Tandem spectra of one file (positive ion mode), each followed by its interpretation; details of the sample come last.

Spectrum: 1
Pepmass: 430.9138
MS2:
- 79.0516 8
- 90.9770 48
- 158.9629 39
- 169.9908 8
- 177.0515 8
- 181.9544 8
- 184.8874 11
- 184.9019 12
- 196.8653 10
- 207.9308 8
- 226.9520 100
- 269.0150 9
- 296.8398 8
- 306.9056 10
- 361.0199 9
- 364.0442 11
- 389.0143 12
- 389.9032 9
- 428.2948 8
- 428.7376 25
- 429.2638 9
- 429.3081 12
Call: Reads as inorganic or metal-containing ion. Estimated probability 0.65. Elutes at 818 s.

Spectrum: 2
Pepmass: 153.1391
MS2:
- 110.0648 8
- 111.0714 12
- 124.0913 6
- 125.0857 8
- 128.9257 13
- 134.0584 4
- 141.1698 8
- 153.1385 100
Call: Ion formula probably C9H17N2+. A better scan would help confirm this. Elutes at 813 s.

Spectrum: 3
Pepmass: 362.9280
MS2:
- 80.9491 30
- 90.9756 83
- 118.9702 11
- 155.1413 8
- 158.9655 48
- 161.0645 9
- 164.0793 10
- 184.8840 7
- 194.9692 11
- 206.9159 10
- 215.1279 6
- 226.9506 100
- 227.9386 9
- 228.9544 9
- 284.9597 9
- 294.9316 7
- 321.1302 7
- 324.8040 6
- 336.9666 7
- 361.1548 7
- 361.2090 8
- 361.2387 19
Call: Reads as inorganic or metal-containing ion. Estimated probability 0.65. Elutes at 814 s.

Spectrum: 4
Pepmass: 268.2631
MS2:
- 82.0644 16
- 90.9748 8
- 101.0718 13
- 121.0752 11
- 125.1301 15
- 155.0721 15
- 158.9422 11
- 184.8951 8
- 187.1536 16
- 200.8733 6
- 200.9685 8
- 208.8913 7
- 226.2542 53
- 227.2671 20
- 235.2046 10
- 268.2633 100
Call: Ion formula probably C17H34NO+. A better scan would help confirm this. Elutes at 820 s.

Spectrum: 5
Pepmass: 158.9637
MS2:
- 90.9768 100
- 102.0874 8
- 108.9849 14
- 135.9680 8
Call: Likely salt cluster ion: C2H2O4Na3+. Estimated probability 0.97. Elutes at 804 s.

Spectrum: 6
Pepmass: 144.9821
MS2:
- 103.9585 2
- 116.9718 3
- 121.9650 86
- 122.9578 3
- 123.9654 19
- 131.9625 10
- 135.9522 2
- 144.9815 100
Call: Reads as inorganic or metal-containing ion. Estimated probability 0.80. Elutes at 805 s.

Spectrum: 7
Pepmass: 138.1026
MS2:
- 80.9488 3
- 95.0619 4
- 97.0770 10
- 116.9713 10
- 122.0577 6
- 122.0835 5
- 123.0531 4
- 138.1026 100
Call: Ion formula probably C7H12N3+. Elutes at 803 s.

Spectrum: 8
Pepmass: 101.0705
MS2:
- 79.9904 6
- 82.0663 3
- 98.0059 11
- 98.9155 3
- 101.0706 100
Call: Ion formula probably C4H9N2O+. A better scan would help confirm this. Elutes at 804 s.

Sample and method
Sample origin: Citrus sinensis
Instrument: maXis 4G
Preparation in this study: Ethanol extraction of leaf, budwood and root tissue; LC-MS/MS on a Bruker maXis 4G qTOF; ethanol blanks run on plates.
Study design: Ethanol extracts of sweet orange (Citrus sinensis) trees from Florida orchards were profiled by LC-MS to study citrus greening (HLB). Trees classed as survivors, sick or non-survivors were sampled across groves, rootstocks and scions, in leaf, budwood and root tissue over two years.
Sample metadata: extract: ethanol; strain: Hamlin scion; material: Budwood
Project: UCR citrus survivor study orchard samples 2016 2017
